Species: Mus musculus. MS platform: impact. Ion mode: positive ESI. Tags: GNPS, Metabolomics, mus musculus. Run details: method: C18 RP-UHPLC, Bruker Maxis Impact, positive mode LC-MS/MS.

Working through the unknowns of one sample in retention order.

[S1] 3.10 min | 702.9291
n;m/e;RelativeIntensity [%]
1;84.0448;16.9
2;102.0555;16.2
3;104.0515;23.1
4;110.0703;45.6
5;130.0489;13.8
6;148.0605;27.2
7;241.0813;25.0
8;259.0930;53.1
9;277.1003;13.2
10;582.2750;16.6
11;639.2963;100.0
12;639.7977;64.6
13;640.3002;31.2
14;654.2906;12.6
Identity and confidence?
Small ions: 130.0489 C5H8NO3+, 110.0703 C5H8N3+, 102.0555 C4H8NO2+, 84.0448 C4H6NO+. Commonly read as 110.0703 (histidine immonium), 84.0448 (glutamate or glutamine fragment), though other structures fit.

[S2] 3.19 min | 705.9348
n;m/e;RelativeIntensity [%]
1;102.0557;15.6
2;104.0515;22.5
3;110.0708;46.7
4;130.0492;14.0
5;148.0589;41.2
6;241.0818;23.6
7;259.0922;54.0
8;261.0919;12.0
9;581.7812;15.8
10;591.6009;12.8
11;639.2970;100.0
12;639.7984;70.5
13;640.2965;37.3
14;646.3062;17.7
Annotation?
Small ions: 130.0492 C5H8NO3+.

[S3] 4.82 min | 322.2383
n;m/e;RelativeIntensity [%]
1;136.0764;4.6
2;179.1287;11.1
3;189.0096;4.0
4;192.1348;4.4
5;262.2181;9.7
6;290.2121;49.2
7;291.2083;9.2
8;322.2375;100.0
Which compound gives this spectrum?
The ion is C19H32NO3+. This scan alone may not settle the call.

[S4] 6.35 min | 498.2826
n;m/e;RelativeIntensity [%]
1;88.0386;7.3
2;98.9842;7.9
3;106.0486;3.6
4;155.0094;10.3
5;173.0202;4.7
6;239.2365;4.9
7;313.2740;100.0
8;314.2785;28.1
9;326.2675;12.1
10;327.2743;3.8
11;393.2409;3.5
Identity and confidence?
Probably LPS 16:0, C22H44NO9P, as [M+H]+. (p = 0.76).
Fragment ions: 326.2675 = C19H36NO3+; 313.2740 = C19H37O3+; 239.2365 = C16H31O+; 173.0202 = C3H10O6P+; 155.0094 = C3H8O5P+; 98.9842 = H4O4P+; 88.0386 = C3H6NO2+

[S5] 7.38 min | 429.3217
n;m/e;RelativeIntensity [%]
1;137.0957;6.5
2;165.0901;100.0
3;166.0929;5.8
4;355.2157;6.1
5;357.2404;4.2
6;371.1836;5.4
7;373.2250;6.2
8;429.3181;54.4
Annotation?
Small ions: 137.0957 C9H13O+. Tentative formulas, best first: C24H45O6+, score 0.24; C25H41N4O2+, score 0.08.

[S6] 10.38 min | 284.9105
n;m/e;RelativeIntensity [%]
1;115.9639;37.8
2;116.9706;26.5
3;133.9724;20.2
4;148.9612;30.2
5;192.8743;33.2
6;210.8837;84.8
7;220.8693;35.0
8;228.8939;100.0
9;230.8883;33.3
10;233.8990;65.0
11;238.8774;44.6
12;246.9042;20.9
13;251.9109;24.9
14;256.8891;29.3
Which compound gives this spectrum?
Likely inorganic or metal-containing ion. (p = 0.80)

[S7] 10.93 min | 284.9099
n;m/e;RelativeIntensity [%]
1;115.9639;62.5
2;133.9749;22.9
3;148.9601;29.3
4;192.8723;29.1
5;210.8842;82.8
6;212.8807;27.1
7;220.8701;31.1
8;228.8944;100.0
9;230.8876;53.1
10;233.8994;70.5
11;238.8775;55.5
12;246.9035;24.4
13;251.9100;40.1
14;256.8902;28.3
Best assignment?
Likely inorganic or metal-containing ion. (p = 0.80)

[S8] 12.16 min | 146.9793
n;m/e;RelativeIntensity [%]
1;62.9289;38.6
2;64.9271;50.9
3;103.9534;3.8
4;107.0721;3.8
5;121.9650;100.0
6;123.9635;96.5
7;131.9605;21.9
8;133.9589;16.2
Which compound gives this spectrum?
Likely inorganic or metal-containing ion. (p = 0.80)
